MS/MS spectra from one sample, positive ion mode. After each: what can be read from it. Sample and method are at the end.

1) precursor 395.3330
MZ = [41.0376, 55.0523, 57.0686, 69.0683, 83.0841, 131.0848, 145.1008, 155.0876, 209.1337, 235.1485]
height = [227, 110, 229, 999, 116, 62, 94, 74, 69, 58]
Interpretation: C28H43O+; most likely C28H42O as [M+H]+. No structure assigned. Much of the strong signal is not assigned to this ion. Elutes at 555 s.

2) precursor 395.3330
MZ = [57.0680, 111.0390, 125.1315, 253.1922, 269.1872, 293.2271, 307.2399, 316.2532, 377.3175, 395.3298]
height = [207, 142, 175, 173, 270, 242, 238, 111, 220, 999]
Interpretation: C28H43O+; most likely C28H42O as [M+H]+. No structure assigned. Elutes at 557 s.

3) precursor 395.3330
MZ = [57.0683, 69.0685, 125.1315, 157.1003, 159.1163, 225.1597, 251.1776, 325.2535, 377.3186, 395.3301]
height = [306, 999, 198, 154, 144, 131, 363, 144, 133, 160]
label = ["", "C5H9+", "C9H17+", "C12H13+", "C12H15+", "", "C19H23+", "", "C28H41+", "C28H43O+ precursor"]
Interpretation: Ion formula probably C28H43O+. Likely class: Steroids and steroid derivatives. Elutes at 557 s.
Structure candidates, most likely first: 0.30 Cerevisterol, CC(C)C(C)C=CC(C)C1CCC2C3=CC(O)C4(O)CC(O)CCC4(C)C3CCC21C as [M+H-2H2O]+; 0.17 C=C(C=CC(C)C1CCC2C3=CC=C4CC(O)CCC4(C)C3CCC21C)CCC as [M+H]+; 0.06 Ergosta-4,6,8,22E-tetraen-11beta-OL, CC(C)C(C)C=CC(C)C1CCC2C3=C(C(O)CC21C)C1(C)CCCC=C1C=C3 as [M+H]+; 0.04 CC(C)C(C)C=CC(C)C1CCC2C3=C(CCC21C)C1(C)CCC(O)C=C1CC3O as [M+H-H2O]+; 0.43 other

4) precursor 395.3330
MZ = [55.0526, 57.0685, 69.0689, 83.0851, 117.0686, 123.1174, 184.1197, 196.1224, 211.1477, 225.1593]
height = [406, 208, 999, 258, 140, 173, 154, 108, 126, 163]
label = ["", "C4H9+", "C5H9+", "C6H11+", "C9H9+", "", "", "C15H16+•", "C16H19+", ""]
Interpretation: C28H43O+; most likely C28H42O as [M+H]+. No structure assigned. A better scan would help confirm this. Elutes at 557 s.
Structure candidates, most likely first: 0.26 CC(C)C(C)C=CC(C)C1CC=C2C3=C(CCC21C)C1(C)CCC(O)CC1=CC3 as [M+H]+; 0.07 Cc1c2c(cc3c1CCC1(C)C3CCC1C(C)C=CC(C)C(C)C)CC(O)CC2 as [M+H]+; 0.04 Cerevisterol, CC(C)C(C)C=CC(C)C1CCC2C3=CC(O)C4(O)CC(O)CCC4(C)C3CCC21C as [M+H-2H2O]+; 0.63 other

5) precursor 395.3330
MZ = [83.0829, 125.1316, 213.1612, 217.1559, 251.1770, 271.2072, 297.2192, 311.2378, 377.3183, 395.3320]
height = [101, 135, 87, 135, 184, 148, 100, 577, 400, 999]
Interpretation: Losses from the precursor: H2O to 377.3183. Small ions: 125.1316 C9H17+. Elutes at 558 s.

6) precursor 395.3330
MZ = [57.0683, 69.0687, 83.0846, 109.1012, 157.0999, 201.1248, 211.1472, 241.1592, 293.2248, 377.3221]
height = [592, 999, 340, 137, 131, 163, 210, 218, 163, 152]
label = ["", "C5H9+", "C6H11+", "C8H13+", "C12H13+", "C14H17O+", "C16H19+", "", "C22H29+", ""]
Interpretation: Ion formula probably C28H43O+. Elutes at 558 s.

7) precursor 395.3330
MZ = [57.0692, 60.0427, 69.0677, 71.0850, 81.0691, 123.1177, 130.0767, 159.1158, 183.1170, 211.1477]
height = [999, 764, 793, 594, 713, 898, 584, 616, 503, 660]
label = ["C4H9+", "", "", "C5H11+", "C6H9+", "", "C10H10+•", "C12H15+", "", "C16H19+"]
Interpretation: Ion formula probably C28H43O+. Elutes at 558 s.
Structure candidates, most likely first: 0.30 Cerevisterol, CC(C)C(C)C=CC(C)C1CCC2C3=CC(O)C4(O)CC(O)CCC4(C)C3CCC21C as [M+H-2H2O]+; 0.03 CC(C)CCCC(C)C1CCC2C3C=CC4=CC(=O)C5CC5C4(C)C3CCC12C as [M+H]+; 0.67 other

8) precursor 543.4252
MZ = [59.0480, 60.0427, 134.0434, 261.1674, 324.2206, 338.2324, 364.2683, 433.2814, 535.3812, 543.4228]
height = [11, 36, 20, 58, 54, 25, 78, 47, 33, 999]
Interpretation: Small ions: 59.0480 C3H7O+. Elutes at 561 s.

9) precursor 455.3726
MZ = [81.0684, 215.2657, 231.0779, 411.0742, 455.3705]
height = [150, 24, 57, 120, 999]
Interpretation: Ion formula probably C25H52NaO5+. Another ion of the same compound would help confirm this. Elutes at 562 s.

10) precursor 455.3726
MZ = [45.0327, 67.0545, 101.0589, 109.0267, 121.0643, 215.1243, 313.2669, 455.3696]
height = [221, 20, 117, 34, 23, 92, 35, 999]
label = ["C2H5O+", "C5H7+", "C5H9O2+", "", "C8H9O+", "C9H20NaO4+", "", "C25H52NaO5+ precursor"]
Interpretation: C25H52NaO5+; most likely C25H52O5 as [M+Na]+. No structure assigned. Another ion of the same compound would help confirm this. Elutes at 564 s.

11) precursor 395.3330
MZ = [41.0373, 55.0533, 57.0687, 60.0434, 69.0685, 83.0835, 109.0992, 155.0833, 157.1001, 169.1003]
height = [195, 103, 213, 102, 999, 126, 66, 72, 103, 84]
label = ["", "C4H7+", "C4H9+", "", "C5H9+", "", "", "", "C12H13+", "C13H13+"]
Interpretation: C28H43O+; most likely C28H42O as [M+H]+. No structure assigned. Elutes at 566 s.
Structure candidates, most likely first: 0.30 CC(C)C(C)C=CC(C)C1CC=C2C3=C(CCC21C)C1(C)CCC(O)CC1=CC3 as [M+H]+; 0.08 Cc1c2c(cc3c1CCC1(C)C3CCC1C(C)C=CC(C)C(C)C)CC(O)CC2 as [M+H]+; 0.05 Cerevisterol, CC(C)C(C)C=CC(C)C1CCC2C3=CC(O)C4(O)CC(O)CCC4(C)C3CCC21C as [M+H-2H2O]+; 0.57 other

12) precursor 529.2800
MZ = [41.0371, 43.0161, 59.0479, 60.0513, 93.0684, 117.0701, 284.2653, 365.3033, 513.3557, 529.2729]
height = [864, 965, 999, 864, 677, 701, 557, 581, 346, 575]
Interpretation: Small ions: 93.0684 C7H9+, 59.0479 C3H7O+. Elutes at 566 s.

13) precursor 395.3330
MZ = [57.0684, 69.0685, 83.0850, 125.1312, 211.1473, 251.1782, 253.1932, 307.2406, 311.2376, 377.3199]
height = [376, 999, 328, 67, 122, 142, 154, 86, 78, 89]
label = ["", "C5H9+", "C6H11+", "C9H17+", "C16H19+", "C19H23+", "C19H25+", "C23H31+", "", ""]
Interpretation: C28H43O+; most likely C28H42O as [M+H]+. No structure assigned. Likely class: Steroids and steroid derivatives. Elutes at 567 s.
Structure candidates, most likely first: 0.34 CC(C)C(C)C=CC(C)C1CC=C2C3=C(CCC21C)C1(C)CCC(O)CC1=CC3 as [M+H]+; 0.14 Cerevisterol, CC(C)C(C)C=CC(C)C1CCC2C3=CC(O)C4(O)CC(O)CCC4(C)C3CCC21C as [M+H-2H2O]+; 0.52 other

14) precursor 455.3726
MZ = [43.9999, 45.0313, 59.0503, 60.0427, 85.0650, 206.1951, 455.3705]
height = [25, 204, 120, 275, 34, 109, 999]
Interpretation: Ion formula probably C25H52NaO5+. Another ion of the same compound would help confirm this. Elutes at 567 s.

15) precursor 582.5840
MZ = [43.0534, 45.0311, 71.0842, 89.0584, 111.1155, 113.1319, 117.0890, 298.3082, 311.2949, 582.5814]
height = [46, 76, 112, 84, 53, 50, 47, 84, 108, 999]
label = ["C3H7+", "", "C5H11+", "", "C8H15+", "C8H17+", "", "C19H40NO+", "", "C37H76NO3+ precursor"]
Interpretation: Ion formula probably C37H76NO3+. Elutes at 568 s.

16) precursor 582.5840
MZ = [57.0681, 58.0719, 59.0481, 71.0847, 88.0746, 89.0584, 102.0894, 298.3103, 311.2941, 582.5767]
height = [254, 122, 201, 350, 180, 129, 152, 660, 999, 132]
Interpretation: Small ions: 89.0584 C4H9O2+, 88.0746 C4H10NO+, 71.0847 C5H11+, 59.0481 C3H7O+. Elutes at 568 s.

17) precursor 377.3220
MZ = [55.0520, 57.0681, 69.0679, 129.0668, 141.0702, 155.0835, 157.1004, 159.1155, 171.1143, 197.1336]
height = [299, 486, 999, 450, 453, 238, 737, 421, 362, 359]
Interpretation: Ion formula probably C28H41+. Another ion of the same compound would help confirm this. Elutes at 569 s.

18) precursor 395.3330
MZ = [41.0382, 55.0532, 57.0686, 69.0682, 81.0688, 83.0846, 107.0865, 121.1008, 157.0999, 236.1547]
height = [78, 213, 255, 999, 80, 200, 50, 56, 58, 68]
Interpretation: C28H43O+; most likely C28H42O as [M+H]+. No structure assigned. Much of the strong signal is not assigned to this ion. Elutes at 569 s.

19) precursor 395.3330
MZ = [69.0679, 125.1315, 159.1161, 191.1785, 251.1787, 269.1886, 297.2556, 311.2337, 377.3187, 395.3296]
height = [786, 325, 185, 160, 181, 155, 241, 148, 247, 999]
label = ["", "C9H17+", "C12H15+", "C14H23+", "C19H23+", "C19H25O+", "C22H33+", "C22H31O+", "C28H41+", "C28H43O+ precursor"]
Interpretation: C28H43O+; most likely C28H42O as [M+H]+. No structure assigned. Likely class: Steroids and steroid derivatives. Elutes at 570 s.
Structure candidates for C28H42O [M+H]+, most likely first: 0.37 dehydroergosterol, CC(C)C(C)C=CC(C)C1CCC2C3=CC=C4CC(O)CCC4(C)C3=CCC21C; 0.08 CC(=CCC(C)C)C(C)C1CCC2C3=CC(=O)C45CC4CCC5(C)C3CCC21C; 0.07 Ergosta-4,6,8,22E-tetraen-11beta-OL, CC(C)C(C)C=CC(C)C1CCC2C3=C(C(O)CC21C)C1(C)CCCC=C1C=C3; 0.48 other

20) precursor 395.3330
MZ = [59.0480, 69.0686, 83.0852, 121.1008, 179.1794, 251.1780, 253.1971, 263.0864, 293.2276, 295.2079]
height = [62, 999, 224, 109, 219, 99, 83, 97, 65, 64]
label = ["C3H7O+", "C5H9+", "C6H11+", "C9H13+", "", "C19H23+", "", "", "", ""]
Interpretation: Ion formula probably C28H43O+. Elutes at 570 s.

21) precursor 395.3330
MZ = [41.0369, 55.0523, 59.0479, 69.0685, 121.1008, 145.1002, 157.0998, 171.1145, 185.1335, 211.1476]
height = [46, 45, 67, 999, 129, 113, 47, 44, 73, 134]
label = ["", "", "C3H7O+", "C5H9+", "C9H13+", "C11H13+", "C12H13+", "", "", "C16H19+"]
Interpretation: Ion formula probably C28H43O+. Elutes at 571 s.

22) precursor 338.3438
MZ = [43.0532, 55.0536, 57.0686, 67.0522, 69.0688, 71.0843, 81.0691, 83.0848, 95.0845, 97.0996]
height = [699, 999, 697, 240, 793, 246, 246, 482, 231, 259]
label = ["C3H7+", "C4H7+", "C4H9+", "", "C5H9+", "C5H11+", "C6H9+", "C6H11+", "C7H11+", "C7H13+"]
Interpretation: Tentatively the lipid FA 22:1 amide (C22H43NO, [M+H]+). Elutes at 573 s.

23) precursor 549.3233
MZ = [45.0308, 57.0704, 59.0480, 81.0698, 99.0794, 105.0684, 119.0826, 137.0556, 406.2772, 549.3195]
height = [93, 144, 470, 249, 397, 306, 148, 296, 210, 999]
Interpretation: Small ions: 105.0684 C8H9+, 81.0698 C6H9+, 59.0480 C3H7O+, 57.0704 C4H9+. Candidate ion formulas, none certain: C26H49N2O8S+, score 0.22. Elutes at 573 s.

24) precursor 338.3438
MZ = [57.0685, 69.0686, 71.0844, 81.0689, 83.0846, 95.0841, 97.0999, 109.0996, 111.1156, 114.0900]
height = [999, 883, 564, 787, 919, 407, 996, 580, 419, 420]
label = ["C4H9+", "C5H9+", "C5H11+", "C6H9+", "C6H11+", "C7H11+", "C7H13+", "C8H13+", "C8H15+", "C6H12NO+"]
Interpretation: C22H44NO+; most likely C22H43NO as [M+H]+. No structure assigned. Likely class: Fatty Acyls. Elutes at 574 s.

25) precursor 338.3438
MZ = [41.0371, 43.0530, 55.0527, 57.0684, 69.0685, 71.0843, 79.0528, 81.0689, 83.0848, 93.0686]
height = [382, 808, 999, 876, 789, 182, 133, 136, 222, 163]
label = ["", "C3H7+", "", "", "C5H9+", "C5H11+", "C6H7+", "C6H9+", "C6H11+", "C7H9+"]
Interpretation: Composition C22H44NO+; not identified further. Likely class: Fatty Acyls. Elutes at 574 s.

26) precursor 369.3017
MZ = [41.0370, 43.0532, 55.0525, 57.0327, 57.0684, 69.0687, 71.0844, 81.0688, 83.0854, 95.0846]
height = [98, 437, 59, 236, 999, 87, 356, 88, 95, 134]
label = ["", "C3H7+", "", "C3H5O+", "", "C5H9+", "C5H11+", "C6H9+", "C6H11+", "C7H11+"]
Interpretation: Composition C22H41O4+; not identified further. Elutes at 574 s.

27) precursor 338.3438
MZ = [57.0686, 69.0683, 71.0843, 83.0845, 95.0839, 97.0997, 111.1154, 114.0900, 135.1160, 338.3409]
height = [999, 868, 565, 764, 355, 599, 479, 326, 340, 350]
label = ["C4H9+", "", "C5H11+", "C6H11+", "C7H11+", "C7H13+", "C8H15+", "C6H12NO+", "C10H15+", "C22H44NO+ precursor"]
Interpretation: C22H44NO+; most likely C22H43NO as [M+H]+. No structure assigned. Likely class: Fatty Acyls. Elutes at 575 s.

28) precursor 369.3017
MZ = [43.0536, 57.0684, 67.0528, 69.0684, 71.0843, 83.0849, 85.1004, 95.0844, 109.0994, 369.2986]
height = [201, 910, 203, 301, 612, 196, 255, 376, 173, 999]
label = ["C3H7+", "", "C5H7+", "C5H9+", "C5H11+", "C6H11+", "C6H13+", "C7H11+", "", "C22H41O4+ precursor"]
Interpretation: Composition C22H41O4+; not identified further. Elutes at 575 s.
Structure candidates for C22H40O4 [M+H]+, most likely first: 0.10 [(3S)-2-oxooxolan-3-yl] octadecanoate, CCCCCCCCCCCCCCCCCC(=O)OC1CCOC1=O; 0.90 other

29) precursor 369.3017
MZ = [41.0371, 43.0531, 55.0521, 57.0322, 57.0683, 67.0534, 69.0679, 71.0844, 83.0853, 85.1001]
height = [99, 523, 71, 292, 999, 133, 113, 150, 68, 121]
label = ["", "C3H7+", "", "C3H5O+", "", "C5H7+", "", "C5H11+", "C6H11+", "C6H13+"]
Interpretation: Composition C22H41O4+; not identified further. Elutes at 575 s.

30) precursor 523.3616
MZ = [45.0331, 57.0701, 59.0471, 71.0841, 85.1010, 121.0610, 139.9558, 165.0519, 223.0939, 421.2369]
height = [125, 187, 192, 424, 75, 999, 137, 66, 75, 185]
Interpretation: Small ions: 85.1010 C6H13+, 71.0841 C5H11+, 57.0701 C4H9+, 45.0331 C2H5O+. Elutes at 577 s.

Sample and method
Organism or sample type: Aspergillus christenseniae
MS platform: 6545 Q-TOF LC/MS
Study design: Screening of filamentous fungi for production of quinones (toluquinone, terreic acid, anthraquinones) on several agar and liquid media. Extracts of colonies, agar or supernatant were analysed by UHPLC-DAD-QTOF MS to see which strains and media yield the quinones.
Strain: IBT 22043
Medium: malt extract autolysate agar (Oxoid)
Setting: agar plate screening
Project: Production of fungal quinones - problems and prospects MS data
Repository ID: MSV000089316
